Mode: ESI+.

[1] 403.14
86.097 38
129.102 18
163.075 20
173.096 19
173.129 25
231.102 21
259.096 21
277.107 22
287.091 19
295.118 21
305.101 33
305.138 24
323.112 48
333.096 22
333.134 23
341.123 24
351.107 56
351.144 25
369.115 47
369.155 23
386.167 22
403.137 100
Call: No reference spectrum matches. No confident formula. Fragments with one fitting formula: 86.097 C5H12N+. Commonly read as 86.097 (leucine or isoleucine immonium), though other structures fit. Retention time: 224 s.

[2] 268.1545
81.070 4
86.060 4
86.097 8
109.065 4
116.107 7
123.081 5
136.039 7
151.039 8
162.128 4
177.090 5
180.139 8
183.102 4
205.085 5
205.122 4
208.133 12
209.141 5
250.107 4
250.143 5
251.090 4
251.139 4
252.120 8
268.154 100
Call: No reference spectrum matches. No confident formula. Fragments with one fitting formula: 162.128 C11H16N+, 123.081 C8H11O+, 116.107 C6H14NO+, 109.065 C7H9O+, 86.097 C5H12N+, 86.060 C4H8NO+, 81.070 C6H9+. Commonly read as 86.097 (leucine or isoleucine immonium), though other structures fit. Retention time: 223 s.

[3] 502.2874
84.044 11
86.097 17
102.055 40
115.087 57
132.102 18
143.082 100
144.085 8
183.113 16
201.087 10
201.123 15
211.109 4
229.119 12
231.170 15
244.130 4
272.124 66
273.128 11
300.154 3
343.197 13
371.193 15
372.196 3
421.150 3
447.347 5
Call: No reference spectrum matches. No confident formula. Fragments with one fitting formula: 143.082 C6H11N2O2+, 132.102 C6H14NO2+, 115.087 C5H11N2O+, 102.055 C4H8NO2+, 86.097 C5H12N+, 84.044 C4H6NO+. Commonly read as 86.097 (leucine or isoleucine immonium), though other structures fit. Retention time: 225 s.

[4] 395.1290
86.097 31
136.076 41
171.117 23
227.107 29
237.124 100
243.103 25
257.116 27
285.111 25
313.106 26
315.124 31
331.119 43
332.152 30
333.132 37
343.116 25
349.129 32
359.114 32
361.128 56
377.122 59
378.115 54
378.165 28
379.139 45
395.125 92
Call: Reads as metal adduct ion. Confidence 0.71. Retention time: 225 s.

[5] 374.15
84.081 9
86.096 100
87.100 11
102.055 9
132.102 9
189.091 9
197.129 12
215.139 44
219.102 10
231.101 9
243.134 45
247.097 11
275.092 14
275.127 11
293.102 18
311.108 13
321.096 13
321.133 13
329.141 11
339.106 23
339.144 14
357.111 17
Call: Probably not a sample metabolite as such: calcium adduct ion, CaC15H28NO7+. This scan alone may not settle the call. Confidence 0.71. Retention time: 221 s.

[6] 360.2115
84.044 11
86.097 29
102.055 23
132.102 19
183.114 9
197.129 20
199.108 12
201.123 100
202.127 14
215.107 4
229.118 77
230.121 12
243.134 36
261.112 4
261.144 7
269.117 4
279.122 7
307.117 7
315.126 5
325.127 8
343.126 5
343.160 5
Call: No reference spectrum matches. No confident formula. Fragments with one fitting formula: 132.102 C6H14NO2+, 102.055 C4H8NO2+, 86.097 C5H12N+, 84.044 C4H6NO+. Commonly read as 86.097 (leucine or isoleucine immonium), though other structures fit. Retention time: 220 s.

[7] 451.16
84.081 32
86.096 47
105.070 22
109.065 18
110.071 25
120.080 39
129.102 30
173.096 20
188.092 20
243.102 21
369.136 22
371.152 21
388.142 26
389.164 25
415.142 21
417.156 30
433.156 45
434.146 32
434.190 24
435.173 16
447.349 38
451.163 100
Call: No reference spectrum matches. No confident formula. Fragments with one fitting formula: 120.080 C8H10N+, 110.071 C5H8N3+, 109.065 C7H9O+, 105.070 C8H9+, 86.096 C5H12N+, 84.081 C5H10N+. Commonly read as 120.080 (phenylalanine immonium), 110.071 (histidine immonium), 86.096 (leucine or isoleucine immonium), though other structures fit. Retention time: 223 s.

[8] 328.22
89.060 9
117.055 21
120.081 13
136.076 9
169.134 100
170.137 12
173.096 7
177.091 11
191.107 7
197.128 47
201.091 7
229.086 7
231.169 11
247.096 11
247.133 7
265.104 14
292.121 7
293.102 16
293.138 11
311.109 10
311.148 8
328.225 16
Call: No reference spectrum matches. No confident formula. Fragments with one fitting formula: 120.081 C8H10N+, 117.055 C5H9O3+, 89.060 C4H9O2+. Retention time: 224 s.

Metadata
Source given for the study: environmental samples
MS platform: Q Exactive
Preparation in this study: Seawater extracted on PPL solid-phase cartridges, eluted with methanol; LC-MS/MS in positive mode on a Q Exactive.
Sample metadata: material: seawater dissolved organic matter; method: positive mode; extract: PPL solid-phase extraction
Project: Marine DOM Hawaii K-Bay Survey
